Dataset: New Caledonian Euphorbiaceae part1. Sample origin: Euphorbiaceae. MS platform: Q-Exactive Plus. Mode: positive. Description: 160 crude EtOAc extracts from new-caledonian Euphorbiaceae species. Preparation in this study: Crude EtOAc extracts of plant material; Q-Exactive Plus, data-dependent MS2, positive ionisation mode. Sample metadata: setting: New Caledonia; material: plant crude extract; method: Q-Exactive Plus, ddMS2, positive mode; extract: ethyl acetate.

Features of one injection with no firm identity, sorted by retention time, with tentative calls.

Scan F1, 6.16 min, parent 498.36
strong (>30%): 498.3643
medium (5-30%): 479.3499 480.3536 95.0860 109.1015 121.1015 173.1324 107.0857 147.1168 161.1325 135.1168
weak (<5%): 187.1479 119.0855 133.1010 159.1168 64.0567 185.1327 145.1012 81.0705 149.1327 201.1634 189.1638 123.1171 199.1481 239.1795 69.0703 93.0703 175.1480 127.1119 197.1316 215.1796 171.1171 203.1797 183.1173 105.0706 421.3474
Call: By mass alone: 171.1171 C13H15+, 127.1119 C8H15O+, 119.0855 C9H11+, 109.1015 C8H13+, 107.0857 C8H11+, 105.0706 C8H9+, 95.0860 C7H11+, 93.0703 C7H9+, 81.0705 C6H9+, 69.0703 C5H9+. Formula: undetermined. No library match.

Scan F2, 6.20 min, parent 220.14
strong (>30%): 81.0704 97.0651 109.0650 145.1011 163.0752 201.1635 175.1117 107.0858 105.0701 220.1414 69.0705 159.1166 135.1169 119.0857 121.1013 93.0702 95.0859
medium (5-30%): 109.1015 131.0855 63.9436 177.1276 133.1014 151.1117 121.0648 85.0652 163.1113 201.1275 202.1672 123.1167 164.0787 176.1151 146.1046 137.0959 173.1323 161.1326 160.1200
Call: Likely formula C14H18O2 ([M+H]+, ion C14H19O2+). What was isolated is the M+1 isotope of that ion.

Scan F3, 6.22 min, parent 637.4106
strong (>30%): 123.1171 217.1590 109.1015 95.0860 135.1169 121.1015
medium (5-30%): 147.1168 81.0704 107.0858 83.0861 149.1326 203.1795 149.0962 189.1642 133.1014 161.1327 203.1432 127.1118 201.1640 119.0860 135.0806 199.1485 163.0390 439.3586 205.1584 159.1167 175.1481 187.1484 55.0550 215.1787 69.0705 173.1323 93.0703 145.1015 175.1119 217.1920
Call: By mass alone: 149.0962 C10H13O+, 135.0806 C9H11O+, 119.0860 C9H11+, 109.1015 C8H13+, 107.0858 C8H11+, 95.0860 C7H11+, 93.0703 C7H9+, 83.0861 C6H11+, 81.0704 C6H9+, 69.0705 C5H9+, 55.0550 C4H7+. Formula: undetermined. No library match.

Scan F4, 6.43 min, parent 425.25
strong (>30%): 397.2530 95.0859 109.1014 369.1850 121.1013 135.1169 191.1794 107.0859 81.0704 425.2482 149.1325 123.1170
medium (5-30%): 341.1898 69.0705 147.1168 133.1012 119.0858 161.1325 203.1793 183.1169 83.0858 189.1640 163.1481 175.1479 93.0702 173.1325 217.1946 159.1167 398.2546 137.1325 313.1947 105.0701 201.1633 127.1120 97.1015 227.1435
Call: By mass alone: 163.1481 C12H19+, 137.1325 C10H17+, 127.1120 C8H15O+, 119.0858 C9H11+, 109.1014 C8H13+, 107.0859 C8H11+, 105.0701 C8H9+, 97.1015 C7H13+, 95.0859 C7H11+, 93.0702 C7H9+, 83.0858 C6H11+, 81.0704 C6H9+, 69.0705 C5H9+. Formula: undetermined. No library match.

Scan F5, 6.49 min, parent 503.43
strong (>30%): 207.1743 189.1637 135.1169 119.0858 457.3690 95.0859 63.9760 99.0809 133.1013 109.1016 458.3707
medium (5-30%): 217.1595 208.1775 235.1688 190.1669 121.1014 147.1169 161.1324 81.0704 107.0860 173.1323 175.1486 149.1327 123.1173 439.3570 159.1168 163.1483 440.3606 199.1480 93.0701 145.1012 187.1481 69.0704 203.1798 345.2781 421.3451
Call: By mass alone: 163.1483 C12H19+, 119.0858 C9H11+, 109.1016 C8H13+, 107.0860 C8H11+, 99.0809 C6H11O+, 95.0859 C7H11+, 93.0701 C7H9+, 81.0704 C6H9+, 69.0704 C5H9+. Formula: undetermined. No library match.

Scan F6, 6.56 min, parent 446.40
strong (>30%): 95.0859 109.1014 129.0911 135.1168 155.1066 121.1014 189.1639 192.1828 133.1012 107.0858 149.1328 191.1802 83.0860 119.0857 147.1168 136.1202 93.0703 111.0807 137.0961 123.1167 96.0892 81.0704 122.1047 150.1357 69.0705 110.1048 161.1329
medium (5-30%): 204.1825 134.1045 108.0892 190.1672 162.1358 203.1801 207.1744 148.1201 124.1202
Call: By mass alone: 129.0911 C7H13O2+, 119.0857 C9H11+, 111.0807 C7H11O+, 109.1014 C8H13+, 107.0858 C8H11+, 95.0859 C7H11+, 93.0703 C7H9+, 83.0860 C6H11+, 81.0704 C6H9+, 69.0705 C5H9+. Formula: undetermined. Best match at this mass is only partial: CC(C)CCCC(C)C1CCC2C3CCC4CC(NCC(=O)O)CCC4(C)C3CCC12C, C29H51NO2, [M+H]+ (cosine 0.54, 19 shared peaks).

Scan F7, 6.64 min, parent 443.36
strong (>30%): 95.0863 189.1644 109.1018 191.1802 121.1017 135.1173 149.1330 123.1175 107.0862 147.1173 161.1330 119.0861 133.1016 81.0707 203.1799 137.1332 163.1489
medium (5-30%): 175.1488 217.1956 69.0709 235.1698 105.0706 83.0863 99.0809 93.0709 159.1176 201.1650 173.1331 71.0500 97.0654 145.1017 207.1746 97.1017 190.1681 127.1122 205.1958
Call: By mass alone: 163.1489 C12H19+, 137.1332 C10H17+, 127.1122 C8H15O+, 119.0861 C9H11+, 109.1018 C8H13+, 107.0862 C8H11+, 105.0706 C8H9+, 99.0809 C6H11O+, 97.1017 C7H13+, 97.0654 C6H9O+, 95.0863 C7H11+, 83.0863 C6H11+, 81.0707 C6H9+, 71.0500 C4H7O+. Formula: undetermined. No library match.

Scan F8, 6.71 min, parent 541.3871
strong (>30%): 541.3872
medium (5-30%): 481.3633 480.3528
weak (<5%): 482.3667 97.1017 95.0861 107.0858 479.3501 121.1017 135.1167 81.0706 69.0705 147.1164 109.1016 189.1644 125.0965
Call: By mass alone: 107.0858 C8H11+, 97.1017 C7H13+, 95.0861 C7H11+, 81.0706 C6H9+, 69.0705 C5H9+. Formula: undetermined. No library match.

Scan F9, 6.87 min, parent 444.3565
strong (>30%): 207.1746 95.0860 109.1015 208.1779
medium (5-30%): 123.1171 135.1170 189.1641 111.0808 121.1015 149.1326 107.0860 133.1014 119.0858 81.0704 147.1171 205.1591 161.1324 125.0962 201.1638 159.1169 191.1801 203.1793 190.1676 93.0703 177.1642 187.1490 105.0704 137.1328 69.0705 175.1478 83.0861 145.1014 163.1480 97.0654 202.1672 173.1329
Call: By mass alone: 163.1480 C12H19+, 137.1328 C10H17+, 125.0962 C8H13O+, 119.0858 C9H11+, 111.0808 C7H11O+, 109.1015 C8H13+, 107.0860 C8H11+, 105.0704 C8H9+, 97.0654 C6H9O+, 95.0860 C7H11+, 93.0703 C7H9+, 83.0861 C6H11+, 81.0704 C6H9+, 69.0705 C5H9+. Formula: undetermined. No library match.

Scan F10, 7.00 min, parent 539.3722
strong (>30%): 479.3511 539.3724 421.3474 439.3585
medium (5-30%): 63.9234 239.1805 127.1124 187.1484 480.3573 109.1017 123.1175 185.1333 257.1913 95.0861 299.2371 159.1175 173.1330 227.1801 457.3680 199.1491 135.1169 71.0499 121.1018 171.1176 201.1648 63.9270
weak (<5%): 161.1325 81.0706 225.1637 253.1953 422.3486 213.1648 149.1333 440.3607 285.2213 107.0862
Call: By mass alone: 171.1176 C13H15+, 127.1124 C8H15O+, 109.1017 C8H13+, 95.0861 C7H11+, 71.0499 C4H7O+. Formula: undetermined. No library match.

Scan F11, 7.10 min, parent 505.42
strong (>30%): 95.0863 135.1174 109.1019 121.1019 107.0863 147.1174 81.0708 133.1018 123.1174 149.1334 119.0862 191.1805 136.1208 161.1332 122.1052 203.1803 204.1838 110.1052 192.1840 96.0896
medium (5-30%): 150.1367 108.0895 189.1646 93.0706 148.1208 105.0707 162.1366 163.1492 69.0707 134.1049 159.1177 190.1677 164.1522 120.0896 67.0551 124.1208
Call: By mass alone: 163.1492 C12H19+, 119.0862 C9H11+, 109.1019 C8H13+, 107.0863 C8H11+, 105.0707 C8H9+, 95.0863 C7H11+, 93.0706 C7H9+, 81.0708 C6H9+, 69.0707 C5H9+, 67.0551 C5H7+. Formula: undetermined. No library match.

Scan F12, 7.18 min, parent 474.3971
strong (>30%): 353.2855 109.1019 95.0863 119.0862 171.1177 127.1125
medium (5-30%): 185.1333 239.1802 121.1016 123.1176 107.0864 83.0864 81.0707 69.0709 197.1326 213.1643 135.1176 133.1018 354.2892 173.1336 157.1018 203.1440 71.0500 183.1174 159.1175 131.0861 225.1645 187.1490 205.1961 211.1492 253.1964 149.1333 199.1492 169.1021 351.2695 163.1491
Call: By mass alone: 171.1177 C13H15+, 169.1021 C13H13+, 163.1491 C12H19+, 157.1018 C12H13+, 131.0861 C10H11+, 127.1125 C8H15O+, 119.0862 C9H11+, 109.1019 C8H13+, 107.0864 C8H11+, 95.0863 C7H11+, 83.0864 C6H11+, 81.0707 C6H9+, 71.0500 C4H7O+. Formula: undetermined. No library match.

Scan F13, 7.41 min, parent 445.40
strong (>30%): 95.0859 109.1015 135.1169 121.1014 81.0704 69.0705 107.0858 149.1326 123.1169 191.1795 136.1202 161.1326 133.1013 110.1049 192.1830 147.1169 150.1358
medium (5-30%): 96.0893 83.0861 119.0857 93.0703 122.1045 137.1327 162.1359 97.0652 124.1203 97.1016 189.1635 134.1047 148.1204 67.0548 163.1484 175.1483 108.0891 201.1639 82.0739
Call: By mass alone: 163.1484 C12H19+, 137.1327 C10H17+, 119.0857 C9H11+, 109.1015 C8H13+, 107.0858 C8H11+, 97.1016 C7H13+, 97.0652 C6H9O+, 95.0859 C7H11+, 93.0703 C7H9+, 83.0861 C6H11+, 81.0704 C6H9+, 69.0705 C5H9+, 67.0548 C5H7+. Formula: undetermined. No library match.

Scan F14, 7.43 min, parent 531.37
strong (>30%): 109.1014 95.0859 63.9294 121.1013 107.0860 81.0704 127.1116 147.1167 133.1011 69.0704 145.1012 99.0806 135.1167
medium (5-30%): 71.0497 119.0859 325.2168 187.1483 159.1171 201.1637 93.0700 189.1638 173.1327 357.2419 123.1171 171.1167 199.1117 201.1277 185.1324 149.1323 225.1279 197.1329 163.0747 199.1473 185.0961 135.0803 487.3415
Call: By mass alone: 171.1167 C13H15+, 119.0859 C9H11+, 109.1014 C8H13+, 107.0860 C8H11+, 99.0806 C6H11O+, 95.0859 C7H11+, 93.0700 C7H9+, 81.0704 C6H9+, 71.0497 C4H7O+, 69.0704 C5H9+. Formula: undetermined. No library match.

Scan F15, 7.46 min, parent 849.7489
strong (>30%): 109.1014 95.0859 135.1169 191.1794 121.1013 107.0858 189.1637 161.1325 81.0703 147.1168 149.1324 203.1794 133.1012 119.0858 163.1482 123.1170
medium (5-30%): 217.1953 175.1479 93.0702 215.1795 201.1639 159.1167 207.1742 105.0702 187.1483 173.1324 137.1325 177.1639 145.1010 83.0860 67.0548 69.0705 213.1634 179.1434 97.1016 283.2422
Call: By mass alone: 163.1482 C12H19+, 137.1325 C10H17+, 119.0858 C9H11+, 109.1014 C8H13+, 107.0858 C8H11+, 105.0702 C8H9+, 97.1016 C7H13+, 95.0859 C7H11+, 93.0702 C7H9+, 83.0860 C6H11+, 81.0703 C6H9+, 69.0705 C5H9+, 67.0548 C5H7+. Formula: undetermined. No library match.

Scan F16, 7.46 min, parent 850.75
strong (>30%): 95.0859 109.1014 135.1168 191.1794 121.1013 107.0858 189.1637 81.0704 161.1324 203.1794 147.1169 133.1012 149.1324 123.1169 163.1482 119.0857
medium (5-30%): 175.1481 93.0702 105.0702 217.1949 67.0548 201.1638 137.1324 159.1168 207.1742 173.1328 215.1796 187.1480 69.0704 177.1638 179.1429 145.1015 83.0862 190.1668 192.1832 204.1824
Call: By mass alone: 163.1482 C12H19+, 137.1324 C10H17+, 119.0857 C9H11+, 109.1014 C8H13+, 107.0858 C8H11+, 105.0702 C8H9+, 95.0859 C7H11+, 93.0702 C7H9+, 83.0862 C6H11+, 81.0704 C6H9+, 69.0704 C5H9+, 67.0548 C5H7+. Formula: undetermined. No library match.
